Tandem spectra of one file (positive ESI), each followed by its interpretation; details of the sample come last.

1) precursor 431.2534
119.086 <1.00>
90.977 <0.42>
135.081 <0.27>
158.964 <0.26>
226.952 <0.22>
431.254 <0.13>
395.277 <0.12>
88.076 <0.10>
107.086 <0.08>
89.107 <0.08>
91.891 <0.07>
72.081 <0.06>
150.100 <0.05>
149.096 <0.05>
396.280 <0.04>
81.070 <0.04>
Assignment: Neutral losses: HCl to 395.277. Small ions: 135.081 C9H11O+, 119.086 C9H11+, 107.086 C8H11+, 89.107 C4H13N2+, 88.076 C4H10NO+, 72.081 C4H10N+. Retention time: 339 s.

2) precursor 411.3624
149.096 <1.00> "C10H13O+"
343.222 <0.23>
150.100 <0.11>
81.070 <0.09> "C6H9+"
371.163 <0.08>
95.086 <0.06> "C7H11+"
109.102 <0.06> "C8H13+"
69.070 <0.05> "C5H9+"
Assignment: [M+H]+ of C29H46O; a weak lead is CC(C)=CCCC(C)CCCC(C)=CCCC1(C)CCc2cc(C)c(C)c(C)c2O1 or something close to it. Retention time: 342 s.
Chance of each structure for C29H46O [M+H]+: CC(C)=CCCC(C)CCCC(C)=CCCC1(C)CCc2cc(C)c(C)c(C)c2O1 (0.27) | CC(C)=CCCC(C)=CCCC(C)CCCC1(C)CCc2c(C)cc(C)c(C)c2O1 (in silico) (0.13) | other (0.60)

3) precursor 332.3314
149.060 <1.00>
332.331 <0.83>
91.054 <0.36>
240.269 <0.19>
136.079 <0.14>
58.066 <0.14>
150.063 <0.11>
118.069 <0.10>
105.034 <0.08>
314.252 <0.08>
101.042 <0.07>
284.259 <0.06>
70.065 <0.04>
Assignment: The ion is C23H42N+. Retention time: 344 s.

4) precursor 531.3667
531.367 <1.00> "C30H52NaO6+ precursor"
89.060 <0.15>
91.892 <0.12>
207.100 <0.10> "C10H16NaO3+"
95.086 <0.09> "C7H11+"
133.086 <0.08>
67.055 <0.07> "C5H7+"
207.136 <0.07> "C11H20NaO2+"
107.086 <0.06> "C8H11+"
347.935 <0.06>
71.086 <0.06> "C5H11+"
513.356 <0.06> "C30H50NaO5+"
359.789 <0.06>
57.070 <0.06> "C4H9+"
121.101 <0.06> "C9H13+"
83.086 <0.06> "C6H11+"
472.825 <0.05>
236.807 <0.05>
193.120 <0.05> "C10H18NaO2+"
95.010 <0.05> "C3H4NaO2+"
66.957 <0.05>
202.048 <0.05> "C8H10O6+•"
59.040 <0.05>
235.131 <0.05> "C12H20NaO3+"
200.248 <0.04>
93.093 <0.04>
77.917 <0.04>
Assignment: Best ion formula, uncertain: C30H52NaO6+. Retention time: 346 s.

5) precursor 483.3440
483.345 <1.00> "C29H48NaO4+ precursor"
89.060 <0.48>
133.086 <0.29>
57.070 <0.18> "C4H9+"
71.086 <0.12> "C5H11+"
177.113 <0.12>
85.101 <0.11> "C6H13+"
117.091 <0.10> "C6H13O2+"
458.285 <0.09>
95.086 <0.09> "C7H11+"
123.081 <0.09> "C8H11O+"
395.977 <0.08>
93.070 <0.08> "C7H9+"
272.038 <0.08>
59.050 <0.07> "C3H7O+"
226.240 <0.07>
81.036 <0.07>
53.974 <0.06>
Assignment: Best ion formula, uncertain: C29H48NaO4+. This ion alone may not settle the call. Retention time: 350 s.

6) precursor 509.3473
149.096 <1.00> "C10H13O+"
241.217 <0.16> "C15H29O2+"
411.364 <0.11>
313.274 <0.08> "C19H37O3+"
89.060 <0.08>
95.086 <0.07> "C7H11+"
163.112 <0.06> "C11H15O+"
57.070 <0.06> "C4H9+"
509.347 <0.05> "C29H49O7+ precursor"
81.070 <0.05> "C6H9+"
339.290 <0.05> "C21H39O3+"
90.977 <0.05>
329.209 <0.05>
69.070 <0.04> "C5H9+"
Assignment: Best ion formula, uncertain: C29H49O7+. Retention time: 350 s.
Chance of each structure for C29H48O7 [M+H]+: CCC(=O)C(CC)C1OC2(C=CC(O)C3(CCC(C)(C4CCC(O)(CC)C(C)O4)O3)O2)C(C)CC1C (0.34) | other (0.66)

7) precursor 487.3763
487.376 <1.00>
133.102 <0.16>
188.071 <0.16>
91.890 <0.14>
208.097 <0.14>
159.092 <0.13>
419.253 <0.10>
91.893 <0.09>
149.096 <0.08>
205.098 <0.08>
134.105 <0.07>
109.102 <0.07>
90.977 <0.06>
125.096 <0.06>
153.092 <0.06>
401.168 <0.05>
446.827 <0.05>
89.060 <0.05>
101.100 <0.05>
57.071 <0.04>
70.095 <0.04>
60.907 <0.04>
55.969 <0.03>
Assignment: Small ions: 159.092 C10H11N2+, 153.092 C9H13O2+, 149.096 C10H13O+, 133.102 C10H13+, 125.096 C8H13O+, 109.102 C8H13+, 89.060 C4H9O2+, 57.071 C4H9+. Retention time: 352 s.

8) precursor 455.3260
153.041 <1.00>
455.324 <0.65> "C26H44N2NaO3+ precursor"
91.891 <0.19>
89.060 <0.13>
80.948 <0.12>
109.101 <0.11> "C8H13+"
149.096 <0.11> "C10H13O+"
87.044 <0.10> "C4H7O2+"
95.086 <0.10> "C7H11+"
103.039 <0.09> "C4H7O3+"
119.086 <0.09> "C9H11+"
71.086 <0.09> "C5H11+"
137.096 <0.09> "C9H13O+"
107.086 <0.09> "C8H11+"
57.070 <0.08> "C4H9+"
111.117 <0.07> "C8H15+"
159.117 <0.07> "C12H15+"
155.010 <0.07>
91.054 <0.07> "C7H7+"
133.086 <0.07>
206.949 <0.07>
165.091 <0.06> "C10H13O2+"
147.117 <0.06> "C11H15+"
69.070 <0.06> "C5H9+"
376.304 <0.06>
121.101 <0.06> "C9H13+"
157.861 <0.06>
149.133 <0.06> "C11H17+"
Assignment: Likely formula C26H44N2O3 ([M+Na]+, ion C26H44N2NaO3+). This ion alone may not settle the call. Retention time: 353 s.

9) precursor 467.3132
467.313 <1.00> "C28H44NaO4+ precursor"
151.076 <0.53> "C9H11O2+"
191.107 <0.22> "C12H15O2+"
89.060 <0.11>
152.079 <0.10>
420.257 <0.08>
155.011 <0.08>
317.245 <0.07> "C19H34NaO2+"
205.123 <0.07> "C13H17O2+"
176.038 <0.06>
91.891 <0.06>
81.070 <0.06> "C6H9+"
95.086 <0.06> "C7H11+"
177.091 <0.06> "C11H13O2+"
109.101 <0.04> "C8H13+"
133.086 <0.04>
283.176 <0.04>
192.111 <0.04>
51.923 <0.04>
97.101 <0.04> "C7H13+"
174.113 <0.03>
111.117 <0.03> "C8H15+"
128.107 <0.03>
85.101 <0.03> "C6H13+"
121.102 <0.03> "C9H13+"
165.091 <0.03> "C10H13O2+"
432.189 <0.03>
138.022 <0.02>
Assignment: Likely formula C28H44O4 ([M+Na]+, ion C28H44NaO4+). Retention time: 354 s.

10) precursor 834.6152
89.060 <1.00> "C4H9O2+"
133.086 <0.52> "C6H13O3+"
57.070 <0.36> "C4H9+"
71.086 <0.32> "C5H11+"
85.101 <0.21> "C6H13+"
87.044 <0.17> "C4H7O2+"
73.065 <0.09> "C4H9O+"
177.112 <0.09> "C8H17O4+"
117.091 <0.07> "C6H13O2+"
69.070 <0.04> "C5H9+"
Assignment: Likely formula C41H84O15 ([M+NH4]+, ion C41H88NO15+). Likely class: Organooxygen compounds. Retention time: 360 s.
Chance of each structure for C41H84O15 [M+NH4]+: CCCCCCCCCCCCCOCCOCCOCCOCCOCCOCCOCCOCCOCCOCCOCCOCCOCCOCCO (0.28) | CC(C)CCCCCCCCCCOCCOCCOCCOCCOCCOCCOCCOCCOCCOCCOCCOCCOCCOCCO (0.06) | other (0.66)

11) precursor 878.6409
89.060 <1.00> "C4H9O2+"
133.086 <0.50> "C6H13O3+"
71.086 <0.33> "C5H11+"
57.070 <0.30> "C4H9+"
87.044 <0.16> "C4H7O2+"
85.101 <0.14> "C6H13+"
177.112 <0.10> "C8H17O4+"
73.065 <0.08> "C4H9O+"
131.071 <0.04> "C6H11O3+"
69.070 <0.04> "C5H9+"
Assignment: [M+NH4]+ of C43H88O16; a weak lead is CCCCCCCCCCCCCOCCOCCOCCOCCOCCOCCOCCOCCOCCOCCOCCOCCOCCOCCOCCO or something close to it. Retention time: 362 s.
Chance of each structure for C43H88O16 [M+NH4]+: CCCCCCCCCCCCCOCCOCCOCCOCCOCCOCCOCCOCCOCCOCCOCCOCCOCCOCCOCCO (0.28) | CC(C)CCCCCCCCCCOCCOCCOCCOCCOCCOCCOCCOCCOCCOCCOCCOCCOCCOCCOCCO (0.07) | other (0.65)

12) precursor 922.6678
89.060 <1.00> "C4H9O2+"
133.086 <0.50> "C6H13O3+"
57.070 <0.26> "C4H9+"
71.086 <0.25> "C5H11+"
85.101 <0.13> "C6H13+"
91.892 <0.09>
87.044 <0.08> "C4H7O2+"
177.113 <0.08> "C8H17O4+"
117.091 <0.06> "C6H13O2+"
528.235 <0.05>
567.961 <0.05>
97.101 <0.05> "C7H13+"
222.868 <0.04>
635.546 <0.04> "C36H75O8+"
177.910 <0.04>
234.945 <0.04>
59.931 <0.04>
234.184 <0.04>
Assignment: [M+NH4]+ of C45H92O17; a weak lead is CCCCCCCCCCCCCOCCOCCOCCOCCOCCOCCOCCOCCOCCOCCOCCOCCOCCOCCOCCOCCO or something close to it. Retention time: 363 s.
Chance of each structure for C45H92O17 [M+NH4]+: CCCCCCCCCCCCCOCCOCCOCCOCCOCCOCCOCCOCCOCCOCCOCCOCCOCCOCCOCCOCCO (0.33) | CC(C)CCCCCCCCCCOCCOCCOCCOCCOCCOCCOCCOCCOCCOCCOCCOCCOCCOCCOCCOCCO (0.09) | other (0.58)

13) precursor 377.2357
119.016 <1.00> "C4H7O2S+"
105.001 <0.56> "C3H5O2S+"
73.029 <0.36> "C3H5O2+"
57.070 <0.30> "C4H9+"
71.086 <0.26> "C5H11+"
85.101 <0.16> "C6H13+"
87.044 <0.12> "C4H7O2+"
191.038 <0.10> "C7H11O4S+"
137.027 <0.07> "C4H9O3S+"
89.060 <0.07>
55.018 <0.05> "C3H3O+"
77.006 <0.05> "C2H5OS+"
Assignment: Likely formula C19H36O5S ([M+H]+, ion C19H37O5S+). Likely class: Carboxylic acids and derivatives. Retention time: 366 s.

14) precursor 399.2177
159.009 <1.00>
313.181 <0.64> "C15H30NaO3S+"
399.218 <0.46> "C19H36NaO5S+ precursor"
343.222 <0.13>
314.184 <0.09>
57.070 <0.08> "C4H9+"
263.198 <0.07> "C15H28NaO2+"
91.892 <0.07>
81.070 <0.06> "C6H9+"
69.070 <0.05> "C5H9+"
149.097 <0.05> "C10H13O+"
95.085 <0.05> "C7H11+"
221.054 <0.05>
125.143 <0.05>
271.157 <0.04>
296.294 <0.04>
121.101 <0.04> "C9H13+"
Assignment: Best ion formula, uncertain: C19H36NaO5S+. Retention time: 366 s.

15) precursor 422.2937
89.060 <1.00>
133.086 <0.65>
119.016 <0.42> "C4H7O2S+"
71.086 <0.38> "C5H11+"
167.070 <0.33> "C9H11O3+"
239.149 <0.30>
57.070 <0.26> "C4H9+"
95.086 <0.26> "C7H11+"
107.086 <0.26> "C8H11+"
109.101 <0.25> "C8H13+"
105.001 <0.23> "C3H5O2S+"
81.070 <0.21> "C6H9+"
85.101 <0.19> "C6H13+"
355.215 <0.17>
119.086 <0.16> "C9H11+"
93.070 <0.15> "C7H9+"
121.102 <0.15> "C9H13+"
149.097 <0.13> "C10H13O+"
73.029 <0.13> "C3H5O2+"
105.070 <0.13> "C8H9+"
407.337 <0.12>
69.070 <0.12> "C5H9+"
133.102 <0.12> "C10H13+"
135.117 <0.11> "C10H15+"
123.117 <0.10> "C9H15+"
207.102 <0.10> "C12H15O3+"
159.117 <0.10> "C12H15+"
201.165 <0.10> "C15H21+"
Assignment: Likely formula C21H40O5S ([M+NH4]+, ion C21H44NO5S+). Likely class: Carboxylic acids and derivatives. A better scan would help confirm this. Retention time: 366 s.

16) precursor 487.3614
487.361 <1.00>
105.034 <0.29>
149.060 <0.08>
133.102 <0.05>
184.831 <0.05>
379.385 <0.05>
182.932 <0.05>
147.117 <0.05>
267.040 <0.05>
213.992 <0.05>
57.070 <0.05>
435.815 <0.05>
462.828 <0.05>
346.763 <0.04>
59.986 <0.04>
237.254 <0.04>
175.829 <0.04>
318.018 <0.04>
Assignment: The ion is C25H52NaO7+. This ion alone may not settle the call. Retention time: 367 s.

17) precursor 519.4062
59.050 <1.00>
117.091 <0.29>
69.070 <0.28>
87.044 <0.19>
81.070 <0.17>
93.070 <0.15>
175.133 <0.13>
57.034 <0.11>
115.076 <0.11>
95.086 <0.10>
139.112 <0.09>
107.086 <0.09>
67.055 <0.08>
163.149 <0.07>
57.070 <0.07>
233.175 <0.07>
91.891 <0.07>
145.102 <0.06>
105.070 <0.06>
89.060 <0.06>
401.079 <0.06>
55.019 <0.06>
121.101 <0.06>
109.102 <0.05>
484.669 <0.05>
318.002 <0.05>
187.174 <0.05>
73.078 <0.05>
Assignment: Candidate ion formulas, none certain: C32H55O5+ 0.54. Assuming C32H55O5+: main product ions: 233.175 C12H25O4+, 175.133 C9H19O3+, 163.149 C12H19+, 145.102 C11H13+, 139.112 C9H15O+, 121.101 C9H13+, 117.091 C6H13O2+, 115.076 C6H11O2+, 109.102 C8H13+, 107.086 C8H11+, 105.070 C8H9+, 95.086 C7H11+, 93.070 C7H9+, 87.044 C4H7O2+, 81.070 C6H9+, 69.070 C5H9+, 67.055 C5H7+, 59.050 C3H7O+, 57.070 C4H9+, 57.034 C3H5O+, 55.019 C3H3O+. Retention time: 368 s.

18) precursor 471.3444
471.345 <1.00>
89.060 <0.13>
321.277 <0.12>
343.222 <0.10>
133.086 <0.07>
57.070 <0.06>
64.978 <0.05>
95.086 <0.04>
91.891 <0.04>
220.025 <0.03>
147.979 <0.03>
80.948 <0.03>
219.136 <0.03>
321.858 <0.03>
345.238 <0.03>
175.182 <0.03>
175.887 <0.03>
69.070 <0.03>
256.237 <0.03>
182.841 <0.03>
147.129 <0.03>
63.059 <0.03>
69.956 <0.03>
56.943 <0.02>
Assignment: Small ions: 133.086 C6H13O3+, 95.086 C7H11+, 89.060 C4H9O2+, 69.070 C5H9+, 57.070 C4H9+. Retention time: 371 s.

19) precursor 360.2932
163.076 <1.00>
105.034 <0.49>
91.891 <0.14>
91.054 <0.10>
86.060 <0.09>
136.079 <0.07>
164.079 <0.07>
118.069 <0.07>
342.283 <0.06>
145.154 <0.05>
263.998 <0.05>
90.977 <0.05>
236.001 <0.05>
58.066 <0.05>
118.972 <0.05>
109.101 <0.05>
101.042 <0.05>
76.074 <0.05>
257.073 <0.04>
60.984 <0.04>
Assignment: Small ions: 91.054 C7H7+, 86.060 C4H8NO+. Candidate ion formulas, none certain: C20H42NO2S+ 0.18. Retention time: 376 s.

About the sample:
Source: Homo sapiens
Instrument: Q Exactive
Study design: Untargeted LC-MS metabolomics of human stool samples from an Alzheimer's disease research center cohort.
Material: stool
Project: U19 Stanford ADRC Samples
Repository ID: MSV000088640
